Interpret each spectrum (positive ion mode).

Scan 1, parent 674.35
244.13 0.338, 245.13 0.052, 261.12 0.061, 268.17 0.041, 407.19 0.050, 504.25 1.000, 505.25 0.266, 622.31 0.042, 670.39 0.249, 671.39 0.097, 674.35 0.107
Ion formula probably C32H48N7O9+. Confidence 0.58. tR 1.8 min.
Candidates for C32H47N7O9 [M+H]+, with the chance of each: CC(N)C(=O)NC(C(=O)N1CCCC1C(=O)NC(Cc1ccc(O)cc1)C(=O)N1CCCC1C(=O)NC(CCC(N)=O)C(=O)O)C(C)C 0.20 | other 0.80

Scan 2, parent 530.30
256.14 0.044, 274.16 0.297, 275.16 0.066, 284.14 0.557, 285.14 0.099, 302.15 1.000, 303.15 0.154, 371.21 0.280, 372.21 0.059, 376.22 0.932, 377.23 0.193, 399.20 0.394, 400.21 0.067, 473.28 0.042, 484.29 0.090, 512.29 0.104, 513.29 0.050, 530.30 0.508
Ion formula probably C27H40N5O6+. Confidence 0.63. tR 2.8 min.

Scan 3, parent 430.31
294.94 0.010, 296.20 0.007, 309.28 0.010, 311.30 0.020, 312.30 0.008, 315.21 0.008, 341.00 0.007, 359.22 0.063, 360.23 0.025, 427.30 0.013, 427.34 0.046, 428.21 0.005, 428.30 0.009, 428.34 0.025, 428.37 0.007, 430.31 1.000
Ion formula probably C28H41NNaO+. Another ion of the same compound would help confirm this. tR 10.8 min.

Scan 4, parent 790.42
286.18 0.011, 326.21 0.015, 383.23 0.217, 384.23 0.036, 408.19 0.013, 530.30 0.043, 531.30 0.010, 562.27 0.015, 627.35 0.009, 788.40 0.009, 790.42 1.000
[M+H]+ of C41H55N7O9; probably CCC(C)C(NC(=O)C1CCCN1C(=O)CNC(=O)C1CCCN1C(=O)C(Cc1ccccc1)NC(=O)C1CCCN1C(=O)C(N)Cc1ccc(O)cc1)C(=O)O or a near isomer. Confidence 0.71. tR 3.1 min.
Candidates for C41H55N7O9 [M+H]+, with the chance of each: CCC(C)C(NC(=O)C1CCCN1C(=O)CNC(=O)C1CCCN1C(=O)C(Cc1ccccc1)NC(=O)C1CCCN1C(=O)C(N)Cc1ccc(O)cc1)C(=O)O 0.71 | other 0.29

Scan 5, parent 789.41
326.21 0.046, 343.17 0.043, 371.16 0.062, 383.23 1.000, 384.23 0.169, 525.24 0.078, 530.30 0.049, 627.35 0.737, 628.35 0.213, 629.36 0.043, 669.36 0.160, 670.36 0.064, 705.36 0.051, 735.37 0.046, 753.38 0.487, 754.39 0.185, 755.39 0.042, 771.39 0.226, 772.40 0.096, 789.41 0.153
Likely formula C38H56N6O12 ([M+H]+, ion C38H57N6O12+). Confidence 0.88. tR 3.3 min.

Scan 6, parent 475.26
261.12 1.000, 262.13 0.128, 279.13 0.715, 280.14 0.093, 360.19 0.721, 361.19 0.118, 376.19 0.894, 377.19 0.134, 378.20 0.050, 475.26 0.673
Ion formula probably C24H35N4O6+. Confidence 0.73. tR 1.8 min.

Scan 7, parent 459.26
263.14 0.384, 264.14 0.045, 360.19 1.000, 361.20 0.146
Likely formula C24H34N4O5 ([M+H]+, ion C24H35N4O5+). Likely class: Polypeptides. This scan alone may not settle the call. Confidence 0.81. tR 2.3 min.
Candidates for C24H34N4O5 [M+H]+, with the chance of each: CC(C)C(N)C(=O)N1CCCC1C(=O)N1CCCC1C(=O)NC(Cc1ccccc1)C(=O)O (in silico) 0.19 | other 0.81

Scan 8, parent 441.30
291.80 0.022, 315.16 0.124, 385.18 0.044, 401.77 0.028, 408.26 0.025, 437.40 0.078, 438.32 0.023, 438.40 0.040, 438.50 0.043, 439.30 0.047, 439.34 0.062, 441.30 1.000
Tentatively Diisononyl phthalate, CC(C)CCCCCCOC(=O)c1ccccc1C(=O)OCCCCCCC(C)C or a related isomer (C26H42O4, [M+Na]+). tR 10.5 min.

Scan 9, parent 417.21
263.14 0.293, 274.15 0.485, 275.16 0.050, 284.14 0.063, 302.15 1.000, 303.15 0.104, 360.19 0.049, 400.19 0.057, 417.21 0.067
Likely formula C21H28N4O5 ([M+H]+, ion C21H29N4O5+). Confidence 0.72. tR 2.1 min.

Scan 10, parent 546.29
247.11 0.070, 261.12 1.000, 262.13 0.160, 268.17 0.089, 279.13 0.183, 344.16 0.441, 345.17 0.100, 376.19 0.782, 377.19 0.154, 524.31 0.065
Ion formula probably C27H40N5O7+. Confidence 0.63. tR 2.0 min.
Candidates for C27H39N5O7 [M+H]+, with the chance of each: CC(N)C(=O)NC(C(=O)N1CCCC1C(=O)NC(Cc1ccc(O)cc1)C(=O)N1CCCC1C(=O)O)C(C)C 0.14 | other 0.86

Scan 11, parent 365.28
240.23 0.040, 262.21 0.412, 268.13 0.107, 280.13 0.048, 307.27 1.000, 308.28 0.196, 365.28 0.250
[M+Na]+ of C19H38N2O3; probably Lauramidopropyl betaine, CCCCCCCCCCCC(=O)NCCC[N+](C)(C)CC(=O)[O-] or a near isomer. Likely class: Carboxylic acids and derivatives. Confidence 0.90. tR 4.9 min.
Candidates for C19H38N2O3 [M+Na]+, with the chance of each: Lauramidopropyl betaine, CCCCCCCCCCCC(=O)NCCC[N+](C)(C)CC(=O)[O-] 0.90 | other 0.10

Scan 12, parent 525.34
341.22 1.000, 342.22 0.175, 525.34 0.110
Ion formula probably C25H45N6O6+. Confidence 0.51. tR 0.4 min.

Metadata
Organism or sample type: Fungus (unidentified, possibly Aspergillus)
This injection: setting: brine lake
Tags: Aspergillus
MassIVE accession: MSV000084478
